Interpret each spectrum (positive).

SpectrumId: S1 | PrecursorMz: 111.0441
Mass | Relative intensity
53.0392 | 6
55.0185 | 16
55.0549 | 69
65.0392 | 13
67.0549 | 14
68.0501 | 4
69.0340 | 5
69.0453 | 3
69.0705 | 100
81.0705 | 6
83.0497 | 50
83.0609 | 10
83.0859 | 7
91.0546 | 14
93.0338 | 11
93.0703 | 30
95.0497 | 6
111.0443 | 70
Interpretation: Neutral losses: H2O to 93.0338, CO to 83.0497, CO2 to 67.0549, CH2O2 to 65.0392. Assigned ions: 83.0497 C5H7O+, 67.0549 C5H7+, 55.0549 C4H7+, 55.0185 C3H3O+. Ion C6H7O2+, likely [M+H]+ of C6H6O2; structure open. RT = 12 s

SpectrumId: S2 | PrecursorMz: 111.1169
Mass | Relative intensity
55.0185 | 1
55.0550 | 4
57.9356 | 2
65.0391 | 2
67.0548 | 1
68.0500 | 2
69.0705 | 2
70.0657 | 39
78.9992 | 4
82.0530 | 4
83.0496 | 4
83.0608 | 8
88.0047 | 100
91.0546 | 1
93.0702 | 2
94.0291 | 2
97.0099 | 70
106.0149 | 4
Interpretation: No formula scored well. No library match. RT = 13 s

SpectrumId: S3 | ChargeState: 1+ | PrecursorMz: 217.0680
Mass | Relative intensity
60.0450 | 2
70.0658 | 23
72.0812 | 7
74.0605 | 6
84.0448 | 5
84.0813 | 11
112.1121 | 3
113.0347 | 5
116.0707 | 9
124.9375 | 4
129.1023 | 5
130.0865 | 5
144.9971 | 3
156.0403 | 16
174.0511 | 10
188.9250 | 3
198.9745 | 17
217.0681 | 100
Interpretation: Small ions: 113.0347 C4H5N2O2+, 84.0448 C4H6NO+. Possible markers: 84.0448 (glutamate or glutamine fragment). No formula scored well. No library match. RT = 19 s

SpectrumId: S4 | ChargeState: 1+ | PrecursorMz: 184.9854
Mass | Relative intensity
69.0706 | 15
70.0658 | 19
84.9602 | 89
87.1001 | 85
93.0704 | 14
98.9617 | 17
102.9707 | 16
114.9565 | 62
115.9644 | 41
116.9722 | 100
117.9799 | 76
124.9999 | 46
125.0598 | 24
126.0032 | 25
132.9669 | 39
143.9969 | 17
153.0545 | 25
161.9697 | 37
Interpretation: Likely inorganic or metal-containing ion. A better scan would help confirm this. RT = 25 s

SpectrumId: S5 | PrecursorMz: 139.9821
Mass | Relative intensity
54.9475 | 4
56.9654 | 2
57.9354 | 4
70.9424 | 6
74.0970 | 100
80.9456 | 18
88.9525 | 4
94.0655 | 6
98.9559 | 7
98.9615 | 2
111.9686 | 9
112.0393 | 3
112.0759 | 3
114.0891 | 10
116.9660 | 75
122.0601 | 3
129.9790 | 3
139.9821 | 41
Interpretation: Likely inorganic or metal-containing ion. RT = 44 s

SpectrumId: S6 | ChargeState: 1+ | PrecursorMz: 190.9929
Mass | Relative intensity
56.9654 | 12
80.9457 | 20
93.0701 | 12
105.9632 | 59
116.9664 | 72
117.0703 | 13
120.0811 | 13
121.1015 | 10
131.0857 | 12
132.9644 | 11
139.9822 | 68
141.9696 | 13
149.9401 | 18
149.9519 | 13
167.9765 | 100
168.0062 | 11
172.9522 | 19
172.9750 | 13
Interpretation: Likely inorganic or metal-containing ion. RT = 72 s

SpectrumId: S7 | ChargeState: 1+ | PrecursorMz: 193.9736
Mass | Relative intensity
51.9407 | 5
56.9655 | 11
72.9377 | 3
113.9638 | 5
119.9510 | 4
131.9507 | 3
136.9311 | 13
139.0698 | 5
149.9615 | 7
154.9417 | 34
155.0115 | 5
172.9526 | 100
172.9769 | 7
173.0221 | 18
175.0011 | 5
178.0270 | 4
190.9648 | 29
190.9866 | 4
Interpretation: Likely inorganic or metal-containing ion. RT = 77 s

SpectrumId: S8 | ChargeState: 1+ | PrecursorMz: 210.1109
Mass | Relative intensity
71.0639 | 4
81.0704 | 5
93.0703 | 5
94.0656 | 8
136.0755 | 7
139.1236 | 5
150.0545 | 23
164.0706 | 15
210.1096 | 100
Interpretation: Neutral losses: C2H6O to 164.0706. Small ions: 94.0656 C6H8N+, 93.0703 C7H9+, 81.0704 C6H9+. No formula scored well. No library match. RT = 137 s

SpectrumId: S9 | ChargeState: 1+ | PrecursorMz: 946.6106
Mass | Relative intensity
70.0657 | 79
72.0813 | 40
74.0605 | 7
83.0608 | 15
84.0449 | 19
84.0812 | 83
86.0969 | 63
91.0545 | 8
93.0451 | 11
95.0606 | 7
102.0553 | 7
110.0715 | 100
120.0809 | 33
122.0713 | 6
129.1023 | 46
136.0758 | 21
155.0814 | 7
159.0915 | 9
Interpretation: Small ions: 110.0715 C5H8N3+, 84.0812 C5H10N+, 70.0657 C4H8N+. Possible markers: 110.0715 (histidine immonium), 84.0812 (lysine or pipecolate immonium), 70.0657 (proline immonium). No formula scored well. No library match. RT = 146 s

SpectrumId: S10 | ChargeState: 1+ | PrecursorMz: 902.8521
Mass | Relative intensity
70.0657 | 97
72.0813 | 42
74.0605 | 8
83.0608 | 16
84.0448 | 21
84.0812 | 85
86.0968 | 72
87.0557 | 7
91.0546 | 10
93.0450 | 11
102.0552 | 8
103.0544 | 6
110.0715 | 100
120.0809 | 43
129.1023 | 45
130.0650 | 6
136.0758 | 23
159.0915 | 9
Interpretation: Small ions: 110.0715 C5H8N3+, 84.0812 C5H10N+, 70.0657 C4H8N+. Possible markers: 110.0715 (histidine immonium), 84.0812 (lysine or pipecolate immonium), 70.0657 (proline immonium). No formula scored well. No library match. RT = 146 s

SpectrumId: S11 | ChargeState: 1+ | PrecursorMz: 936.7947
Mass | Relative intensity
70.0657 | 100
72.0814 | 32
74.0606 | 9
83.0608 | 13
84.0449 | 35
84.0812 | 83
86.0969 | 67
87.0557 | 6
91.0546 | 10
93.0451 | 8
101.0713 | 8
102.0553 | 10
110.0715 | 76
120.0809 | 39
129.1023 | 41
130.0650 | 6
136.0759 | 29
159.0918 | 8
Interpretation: Small ions: 110.0715 C5H8N3+, 84.0812 C5H10N+, 70.0657 C4H8N+. Possible markers: 110.0715 (histidine immonium), 84.0812 (lysine or pipecolate immonium), 70.0657 (proline immonium). No formula scored well. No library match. RT = 147 s

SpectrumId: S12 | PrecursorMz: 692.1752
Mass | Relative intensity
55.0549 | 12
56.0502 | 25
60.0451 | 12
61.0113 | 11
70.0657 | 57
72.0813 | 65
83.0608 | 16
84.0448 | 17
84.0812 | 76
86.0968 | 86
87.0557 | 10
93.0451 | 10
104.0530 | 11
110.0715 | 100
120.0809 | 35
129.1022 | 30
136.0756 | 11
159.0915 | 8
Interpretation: Small ions: 110.0715 C5H8N3+, 86.0968 C5H12N+, 84.0812 C5H10N+. Possible markers: 110.0715 (histidine immonium), 86.0968 (leucine or isoleucine immonium), 84.0812 (lysine or pipecolate immonium). No formula scored well. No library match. RT = 149 s

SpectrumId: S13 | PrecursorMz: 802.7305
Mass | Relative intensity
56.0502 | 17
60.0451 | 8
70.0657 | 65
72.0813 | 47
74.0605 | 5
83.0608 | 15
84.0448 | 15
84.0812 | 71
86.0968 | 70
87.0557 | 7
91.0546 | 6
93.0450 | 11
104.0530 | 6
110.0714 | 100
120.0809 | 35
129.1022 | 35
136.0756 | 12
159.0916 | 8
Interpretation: Small ions: 110.0714 C5H8N3+, 86.0968 C5H12N+, 84.0812 C5H10N+. Possible markers: 110.0714 (histidine immonium), 86.0968 (leucine or isoleucine immonium), 84.0812 (lysine or pipecolate immonium). No formula scored well. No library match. RT = 149 s

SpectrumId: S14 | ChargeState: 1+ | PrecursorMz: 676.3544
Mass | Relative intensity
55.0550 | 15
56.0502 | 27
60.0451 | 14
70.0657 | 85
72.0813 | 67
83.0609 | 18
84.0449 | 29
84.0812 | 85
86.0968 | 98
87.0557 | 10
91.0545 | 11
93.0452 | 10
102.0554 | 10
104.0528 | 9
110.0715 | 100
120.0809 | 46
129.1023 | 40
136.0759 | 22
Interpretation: Small ions: 110.0715 C5H8N3+, 86.0968 C5H12N+, 84.0812 C5H10N+. Possible markers: 110.0715 (histidine immonium), 86.0968 (leucine or isoleucine immonium), 84.0812 (lysine or pipecolate immonium). No formula scored well. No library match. RT = 150 s

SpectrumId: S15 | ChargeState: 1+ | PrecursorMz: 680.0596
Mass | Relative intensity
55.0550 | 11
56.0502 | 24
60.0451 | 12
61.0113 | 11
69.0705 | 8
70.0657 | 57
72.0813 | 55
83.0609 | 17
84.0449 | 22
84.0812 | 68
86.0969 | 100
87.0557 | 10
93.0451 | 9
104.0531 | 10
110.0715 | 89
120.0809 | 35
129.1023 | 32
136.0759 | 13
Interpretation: Small ions: 110.0715 C5H8N3+, 86.0969 C5H12N+, 84.0812 C5H10N+. Possible markers: 110.0715 (histidine immonium), 86.0969 (leucine or isoleucine immonium), 84.0812 (lysine or pipecolate immonium). No formula scored well. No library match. RT = 150 s

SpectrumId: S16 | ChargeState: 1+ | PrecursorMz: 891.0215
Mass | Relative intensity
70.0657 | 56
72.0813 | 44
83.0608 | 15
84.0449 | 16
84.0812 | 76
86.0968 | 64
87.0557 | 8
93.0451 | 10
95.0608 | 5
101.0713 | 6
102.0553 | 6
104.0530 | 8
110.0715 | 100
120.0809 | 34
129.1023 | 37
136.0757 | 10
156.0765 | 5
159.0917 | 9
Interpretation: Small ions: 110.0715 C5H8N3+, 86.0968 C5H12N+, 84.0812 C5H10N+. Possible markers: 110.0715 (histidine immonium), 86.0968 (leucine or isoleucine immonium), 84.0812 (lysine or pipecolate immonium). No formula scored well. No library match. RT = 150 s

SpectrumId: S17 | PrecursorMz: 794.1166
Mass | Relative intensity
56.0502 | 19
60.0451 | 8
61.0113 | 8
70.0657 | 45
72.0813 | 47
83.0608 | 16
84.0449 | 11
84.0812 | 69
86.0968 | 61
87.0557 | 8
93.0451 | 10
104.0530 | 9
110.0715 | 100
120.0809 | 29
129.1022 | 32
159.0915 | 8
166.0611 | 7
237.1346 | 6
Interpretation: Small ions: 110.0715 C5H8N3+, 86.0968 C5H12N+, 84.0812 C5H10N+. Possible markers: 110.0715 (histidine immonium), 86.0968 (leucine or isoleucine immonium), 84.0812 (lysine or pipecolate immonium). No formula scored well. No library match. RT = 153 s

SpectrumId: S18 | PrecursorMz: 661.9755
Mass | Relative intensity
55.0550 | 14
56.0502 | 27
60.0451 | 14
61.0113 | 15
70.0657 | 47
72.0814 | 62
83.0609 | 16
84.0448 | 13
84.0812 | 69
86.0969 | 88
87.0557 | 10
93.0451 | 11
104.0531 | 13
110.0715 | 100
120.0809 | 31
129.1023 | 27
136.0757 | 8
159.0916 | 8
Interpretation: Small ions: 110.0715 C5H8N3+, 86.0969 C5H12N+, 84.0812 C5H10N+. Possible markers: 110.0715 (histidine immonium), 86.0969 (leucine or isoleucine immonium), 84.0812 (lysine or pipecolate immonium). No formula scored well. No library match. RT = 153 s

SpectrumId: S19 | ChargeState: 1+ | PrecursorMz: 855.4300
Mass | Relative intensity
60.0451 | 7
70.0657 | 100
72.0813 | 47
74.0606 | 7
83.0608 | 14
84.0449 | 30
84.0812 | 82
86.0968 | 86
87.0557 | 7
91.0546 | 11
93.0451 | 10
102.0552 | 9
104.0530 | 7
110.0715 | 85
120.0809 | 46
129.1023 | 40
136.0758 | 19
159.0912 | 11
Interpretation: Small ions: 110.0715 C5H8N3+, 86.0968 C5H12N+, 70.0657 C4H8N+. Possible markers: 110.0715 (histidine immonium), 86.0968 (leucine or isoleucine immonium), 70.0657 (proline immonium). No formula scored well. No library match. RT = 153 s

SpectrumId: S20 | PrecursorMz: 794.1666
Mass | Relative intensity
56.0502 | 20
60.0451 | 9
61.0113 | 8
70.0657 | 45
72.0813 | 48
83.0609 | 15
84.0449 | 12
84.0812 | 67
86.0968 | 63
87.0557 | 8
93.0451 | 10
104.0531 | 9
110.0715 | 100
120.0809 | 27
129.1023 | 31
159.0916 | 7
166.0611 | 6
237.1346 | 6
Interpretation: Small ions: 110.0715 C5H8N3+, 86.0968 C5H12N+, 84.0812 C5H10N+. Possible markers: 110.0715 (histidine immonium), 86.0968 (leucine or isoleucine immonium), 84.0812 (lysine or pipecolate immonium). No formula scored well. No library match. RT = 153 s

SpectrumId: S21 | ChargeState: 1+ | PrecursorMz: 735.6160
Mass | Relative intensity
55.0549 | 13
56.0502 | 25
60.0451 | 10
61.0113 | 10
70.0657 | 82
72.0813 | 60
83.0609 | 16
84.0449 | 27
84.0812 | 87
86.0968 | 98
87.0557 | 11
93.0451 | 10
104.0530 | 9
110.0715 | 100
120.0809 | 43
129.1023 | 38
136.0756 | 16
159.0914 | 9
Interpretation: Small ions: 110.0715 C5H8N3+, 86.0968 C5H12N+, 84.0812 C5H10N+. Possible markers: 110.0715 (histidine immonium), 84.0812 (lysine or pipecolate immonium). No formula scored well. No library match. RT = 154 s

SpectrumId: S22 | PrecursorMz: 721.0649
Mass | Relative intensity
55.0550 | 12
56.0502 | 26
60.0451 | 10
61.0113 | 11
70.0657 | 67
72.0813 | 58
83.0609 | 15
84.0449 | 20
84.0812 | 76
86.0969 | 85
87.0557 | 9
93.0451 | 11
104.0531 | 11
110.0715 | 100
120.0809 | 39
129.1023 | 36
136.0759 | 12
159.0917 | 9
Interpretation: Small ions: 110.0715 C5H8N3+, 86.0969 C5H12N+, 84.0812 C5H10N+. Possible markers: 110.0715 (histidine immonium), 84.0812 (lysine or pipecolate immonium). No formula scored well. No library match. RT = 155 s

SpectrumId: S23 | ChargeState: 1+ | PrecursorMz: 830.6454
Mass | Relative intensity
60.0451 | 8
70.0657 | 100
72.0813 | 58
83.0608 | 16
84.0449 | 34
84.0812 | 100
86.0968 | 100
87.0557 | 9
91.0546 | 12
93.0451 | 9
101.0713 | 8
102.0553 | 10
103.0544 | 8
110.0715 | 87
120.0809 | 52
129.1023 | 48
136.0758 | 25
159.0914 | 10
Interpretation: Small ions: 86.0968 C5H12N+, 84.0812 C5H10N+, 70.0657 C4H8N+. Possible markers: 84.0812 (lysine or pipecolate immonium), 70.0657 (proline immonium). No formula scored well. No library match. RT = 156 s

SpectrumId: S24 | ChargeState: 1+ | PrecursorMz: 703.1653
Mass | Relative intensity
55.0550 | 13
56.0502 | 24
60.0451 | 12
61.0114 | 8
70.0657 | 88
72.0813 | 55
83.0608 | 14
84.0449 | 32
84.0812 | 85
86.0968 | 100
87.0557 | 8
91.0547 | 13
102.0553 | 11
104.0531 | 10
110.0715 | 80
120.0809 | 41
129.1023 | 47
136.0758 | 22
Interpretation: Small ions: 86.0968 C5H12N+, 84.0812 C5H10N+, 70.0657 C4H8N+. Possible markers: 84.0812 (lysine or pipecolate immonium), 70.0657 (proline immonium). No formula scored well. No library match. RT = 157 s

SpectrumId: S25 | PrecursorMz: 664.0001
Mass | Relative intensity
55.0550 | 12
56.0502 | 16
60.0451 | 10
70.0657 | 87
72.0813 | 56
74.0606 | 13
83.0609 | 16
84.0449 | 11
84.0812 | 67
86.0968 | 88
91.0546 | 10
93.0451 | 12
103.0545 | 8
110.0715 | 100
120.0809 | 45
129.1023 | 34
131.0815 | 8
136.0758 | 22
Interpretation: Small ions: 110.0715 C5H8N3+, 86.0968 C5H12N+, 70.0657 C4H8N+. Possible markers: 110.0715 (histidine immonium), 86.0968 (leucine or isoleucine immonium), 70.0657 (proline immonium). No formula scored well. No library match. RT = 158 s

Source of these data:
Acquired on: Q Exactive Plus
Method: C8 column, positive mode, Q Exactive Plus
Run type: pooled QC
Title: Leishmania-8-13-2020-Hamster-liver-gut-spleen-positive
